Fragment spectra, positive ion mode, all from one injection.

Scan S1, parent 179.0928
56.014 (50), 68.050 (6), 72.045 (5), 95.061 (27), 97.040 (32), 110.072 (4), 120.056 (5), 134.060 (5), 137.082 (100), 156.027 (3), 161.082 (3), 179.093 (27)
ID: C8H11N4O+; most likely C8H10N4O as [M+H]+. No structure assigned. (p = 0.89). Eluted at 13.6 min.
Peak formulas, by exact mass: 56.014 C2H2NO+ | 68.050 C4H6N+ | 72.045 C3H6NO+ | 95.061 C5H7N2+ (loss of C3H4N2O) | 97.040 C4H5N2O+ (loss of C4H6N2) | 110.072 C5H8N3+ (loss of C3H3NO) | 120.056 C6H6N3+ (loss of C2H5NO) | 137.082 C6H9N4+ (loss of C2H2O) | 179.093 C8H11N4O+ precursor
Structure candidates for C8H10N4O [M+H]+, most likely first: 11% 5-methyl-3-[(4-methylpyrazol-1-yl)methyl]-1,2,4-oxadiazole, Cc1cnn(Cc2noc(C)n2)c1 | 5% 5-methyl-3-[(5-methylpyrazol-1-yl)methyl]-1,2,4-oxadiazole, Cc1nc(Cn2nccc2C)no1 | 4% 5-methyl-3-[(3-methylpyrazol-1-yl)methyl]-1,2,4-oxadiazole, Cc1ccn(Cc2noc(C)n2)n1 | 80% something else

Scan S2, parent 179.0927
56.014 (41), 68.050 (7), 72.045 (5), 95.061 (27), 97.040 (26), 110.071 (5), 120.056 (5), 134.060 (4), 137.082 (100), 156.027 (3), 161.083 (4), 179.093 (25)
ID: C8H11N4O+; most likely C8H10N4O as [M+H]+. No structure assigned. Likely class: Azoles. (p = 0.89). Eluted at 13.4 min.
Peak formulas, by exact mass: 56.014 C2H2NO+ | 68.050 C4H6N+ | 72.045 C3H6NO+ | 95.061 C5H7N2+ (loss of C3H4N2O) | 97.040 C4H5N2O+ (loss of C4H6N2) | 110.071 C5H8N3+ (loss of C3H3NO) | 120.056 C6H6N3+ (loss of C2H5NO) | 137.082 C6H9N4+ (loss of C2H2O) | 179.093 C8H11N4O+ precursor
Structure candidates for C8H10N4O [M+H]+, most likely first: 11% 5-methyl-3-[(4-methylpyrazol-1-yl)methyl]-1,2,4-oxadiazole, Cc1cnn(Cc2noc(C)n2)c1 | 5% 5-methyl-3-[(5-methylpyrazol-1-yl)methyl]-1,2,4-oxadiazole, Cc1nc(Cn2nccc2C)no1 | 4% 5-methyl-3-[(3-methylpyrazol-1-yl)methyl]-1,2,4-oxadiazole, Cc1ccn(Cc2noc(C)n2)n1 | 80% something else

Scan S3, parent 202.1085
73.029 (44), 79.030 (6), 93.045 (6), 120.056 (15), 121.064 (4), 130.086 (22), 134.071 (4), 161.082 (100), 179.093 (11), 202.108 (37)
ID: Ion formula probably C10H12N5+. Another ion of the same compound would help confirm this. (p = 0.87). Eluted at 13.5 min.
Peak formulas, by exact mass: 79.030 C4H3N2+ | 93.045 C5H5N2+ | 120.056 C6H6N3+ (loss of C4H6N2) | 134.071 C7H8N3+ (loss of C3H4N2) | 161.082 C8H9N4+ (loss of C2H3N) | 202.108 C10H12N5+ precursor

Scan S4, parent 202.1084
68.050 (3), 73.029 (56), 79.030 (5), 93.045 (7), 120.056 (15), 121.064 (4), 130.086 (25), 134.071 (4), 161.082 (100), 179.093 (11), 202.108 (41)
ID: Ion formula probably C10H12N5+. The call may need more than this one scan. (p = 0.84). Eluted at 13.8 min.
Peak formulas, by exact mass: 79.030 C4H3N2+ | 93.045 C5H5N2+ | 120.056 C6H6N3+ (loss of C4H6N2) | 161.082 C8H9N4+ (loss of C2H3N) | 202.108 C10H12N5+ precursor

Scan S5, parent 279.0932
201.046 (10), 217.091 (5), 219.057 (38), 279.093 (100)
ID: Ion formula probably C18H16OP+. Eluted at 13.2 min.

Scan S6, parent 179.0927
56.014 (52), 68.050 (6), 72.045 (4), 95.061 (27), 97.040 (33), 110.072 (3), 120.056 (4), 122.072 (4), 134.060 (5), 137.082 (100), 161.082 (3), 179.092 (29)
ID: C8H11N4O+; most likely C8H10N4O as [M+H]+. No structure assigned. Likely class: Azoles. (p = 0.89). Eluted at 13.8 min.
Peak formulas, by exact mass: 56.014 C2H2NO+ | 68.050 C4H6N+ | 95.061 C5H7N2+ (loss of C3H4N2O) | 97.040 C4H5N2O+ (loss of C4H6N2) | 120.056 C6H6N3+ (loss of C2H5NO) | 137.082 C6H9N4+ (loss of C2H2O) | 179.092 C8H11N4O+ precursor
Structure candidates for C8H10N4O [M+H]+, most likely first: 11% 5-methyl-3-[(4-methylpyrazol-1-yl)methyl]-1,2,4-oxadiazole, Cc1cnn(Cc2noc(C)n2)c1 | 5% 5-methyl-3-[(5-methylpyrazol-1-yl)methyl]-1,2,4-oxadiazole, Cc1nc(Cn2nccc2C)no1 | 4% 5-methyl-3-[(3-methylpyrazol-1-yl)methyl]-1,2,4-oxadiazole, Cc1ccn(Cc2noc(C)n2)n1 | 80% something else

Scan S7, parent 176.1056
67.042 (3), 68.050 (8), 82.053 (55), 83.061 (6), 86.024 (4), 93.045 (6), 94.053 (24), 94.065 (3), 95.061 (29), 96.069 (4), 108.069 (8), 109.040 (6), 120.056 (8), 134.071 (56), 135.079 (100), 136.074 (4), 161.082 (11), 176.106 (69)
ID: Low-mass fragments fit 161.082 C8H9N4+, 134.071 C7H8N3+, 120.056 C6H6N3+, 68.050 C4H6N+. Eluted at 13.4 min.

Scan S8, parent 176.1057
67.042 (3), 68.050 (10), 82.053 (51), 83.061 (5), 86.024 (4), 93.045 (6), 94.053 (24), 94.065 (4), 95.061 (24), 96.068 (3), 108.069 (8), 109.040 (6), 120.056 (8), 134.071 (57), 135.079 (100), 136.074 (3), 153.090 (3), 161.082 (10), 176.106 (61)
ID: Low-mass fragments fit 134.071 C7H8N3+, 120.056 C6H6N3+, 68.050 C4H6N+. Eluted at 13.5 min.

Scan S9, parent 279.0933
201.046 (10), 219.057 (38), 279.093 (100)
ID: The ion is C18H16OP+. Eluted at 13.7 min.

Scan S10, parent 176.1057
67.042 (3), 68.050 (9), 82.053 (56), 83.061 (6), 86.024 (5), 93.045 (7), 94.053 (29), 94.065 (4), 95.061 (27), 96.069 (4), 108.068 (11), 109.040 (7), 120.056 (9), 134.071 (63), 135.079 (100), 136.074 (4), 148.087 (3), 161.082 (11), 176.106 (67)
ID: Low-mass fragments fit 134.071 C7H8N3+, 120.056 C6H6N3+, 68.050 C4H6N+. Eluted at 13.6 min.

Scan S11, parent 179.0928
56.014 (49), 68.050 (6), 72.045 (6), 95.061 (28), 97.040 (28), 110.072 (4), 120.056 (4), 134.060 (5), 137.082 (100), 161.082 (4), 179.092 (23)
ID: C8H11N4O+; most likely C8H10N4O as [M+H]+. No structure assigned. Likely class: Azoles. (p = 0.89). Eluted at 13.5 min.
Peak formulas, by exact mass: 56.014 C2H2NO+ | 68.050 C4H6N+ | 72.045 C3H6NO+ | 95.061 C5H7N2+ (loss of C3H4N2O) | 97.040 C4H5N2O+ (loss of C4H6N2) | 110.072 C5H8N3+ (loss of C3H3NO) | 120.056 C6H6N3+ (loss of C2H5NO) | 137.082 C6H9N4+ (loss of C2H2O) | 161.082 C8H9N4+ (loss of H2O) | 179.092 C8H11N4O+ precursor
Structure candidates for C8H10N4O [M+H]+, most likely first: 11% 5-methyl-3-[(4-methylpyrazol-1-yl)methyl]-1,2,4-oxadiazole, Cc1cnn(Cc2noc(C)n2)c1 | 5% 5-methyl-3-[(5-methylpyrazol-1-yl)methyl]-1,2,4-oxadiazole, Cc1nc(Cn2nccc2C)no1 | 4% 5-methyl-3-[(3-methylpyrazol-1-yl)methyl]-1,2,4-oxadiazole, Cc1ccn(Cc2noc(C)n2)n1 | 80% something else

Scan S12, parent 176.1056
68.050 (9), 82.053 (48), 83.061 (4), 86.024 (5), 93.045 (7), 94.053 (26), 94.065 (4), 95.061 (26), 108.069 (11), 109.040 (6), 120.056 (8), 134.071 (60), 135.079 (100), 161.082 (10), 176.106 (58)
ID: Low-mass fragments fit 134.071 C7H8N3+, 120.056 C6H6N3+, 68.050 C4H6N+. Eluted at 13.3 min.

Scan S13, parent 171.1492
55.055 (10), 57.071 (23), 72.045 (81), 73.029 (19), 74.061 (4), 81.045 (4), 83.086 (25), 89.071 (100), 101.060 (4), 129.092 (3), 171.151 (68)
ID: Candidate ion formulas, none certain: C9H19N2O+ (score 0.68, explains 59%). Top candidate: [M+H]+ of C9H18N2O. Under C9H19N2O+: main product ions: 89.071 C3H9N2O+, 83.086 C6H11+, 74.061 C3H8NO+, 72.045 C3H6NO+, 57.071 C4H9+, 55.055 C4H7+. Eluted at 13.5 min.

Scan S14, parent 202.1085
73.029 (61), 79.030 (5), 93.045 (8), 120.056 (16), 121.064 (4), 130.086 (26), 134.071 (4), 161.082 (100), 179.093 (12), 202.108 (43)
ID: Ion formula probably C10H12N5+. The call may need more than this one scan. (p = 0.84). Eluted at 13.7 min.
Peak formulas, by exact mass: 79.030 C4H3N2+ | 93.045 C5H5N2+ | 120.056 C6H6N3+ (loss of C4H6N2) | 161.082 C8H9N4+ (loss of C2H3N) | 202.108 C10H12N5+ precursor

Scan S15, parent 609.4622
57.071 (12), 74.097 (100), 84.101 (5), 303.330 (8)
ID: Ion formula probably C38H61N2O4+. (p = 0.84). Eluted at 13.7 min.
Peak formulas, by exact mass: 57.071 C4H9+ | 74.097 C4H12N+

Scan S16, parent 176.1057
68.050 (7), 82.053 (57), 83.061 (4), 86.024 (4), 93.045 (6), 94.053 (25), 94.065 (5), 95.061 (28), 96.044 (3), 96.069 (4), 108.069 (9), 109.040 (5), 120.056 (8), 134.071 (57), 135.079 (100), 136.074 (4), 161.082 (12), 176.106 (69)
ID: Low-mass fragments fit 161.082 C8H9N4+, 134.071 C7H8N3+, 120.056 C6H6N3+, 68.050 C4H6N+. Eluted at 13.6 min.

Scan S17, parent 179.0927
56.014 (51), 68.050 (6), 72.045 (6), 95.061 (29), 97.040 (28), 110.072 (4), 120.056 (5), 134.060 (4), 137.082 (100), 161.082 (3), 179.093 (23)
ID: C8H11N4O+; most likely C8H10N4O as [M+H]+. No structure assigned. Likely class: Azoles. (p = 0.89). Eluted at 13.3 min.
Peak formulas, by exact mass: 56.014 C2H2NO+ | 68.050 C4H6N+ | 72.045 C3H6NO+ | 95.061 C5H7N2+ (loss of C3H4N2O) | 97.040 C4H5N2O+ (loss of C4H6N2) | 110.072 C5H8N3+ (loss of C3H3NO) | 120.056 C6H6N3+ (loss of C2H5NO) | 137.082 C6H9N4+ (loss of C2H2O) | 179.093 C8H11N4O+ precursor
Structure candidates for C8H10N4O [M+H]+, most likely first: 11% 5-methyl-3-[(4-methylpyrazol-1-yl)methyl]-1,2,4-oxadiazole, Cc1cnn(Cc2noc(C)n2)c1 | 5% 5-methyl-3-[(5-methylpyrazol-1-yl)methyl]-1,2,4-oxadiazole, Cc1nc(Cn2nccc2C)no1 | 4% 5-methyl-3-[(3-methylpyrazol-1-yl)methyl]-1,2,4-oxadiazole, Cc1ccn(Cc2noc(C)n2)n1 | 80% something else

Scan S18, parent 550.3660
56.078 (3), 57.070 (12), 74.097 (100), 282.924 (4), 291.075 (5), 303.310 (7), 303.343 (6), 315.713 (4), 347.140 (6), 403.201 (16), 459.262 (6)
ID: Low-mass fragments fit 74.097 C4H12N+, 57.070 C4H9+. Eluted at 13.4 min.

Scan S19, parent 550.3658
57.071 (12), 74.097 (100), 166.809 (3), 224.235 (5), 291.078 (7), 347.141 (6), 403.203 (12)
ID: Candidate ion formulas, none certain: C31H53NO5P+ (score 0.18, explains 46%). Low-mass fragments fit 74.097 C4H12N+. Eluted at 13.3 min.

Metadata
MS platform: Q Exactive HF
Preparation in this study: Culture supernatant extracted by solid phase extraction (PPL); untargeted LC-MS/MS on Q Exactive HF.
Extract: solid phase extraction (PPL)
Material: culture supernatant
Dataset: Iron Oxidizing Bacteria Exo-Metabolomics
Keywords: Non-targeted Metabolomics, Iron Oxidizing Bacteria, Exo-Metabolome
MassIVE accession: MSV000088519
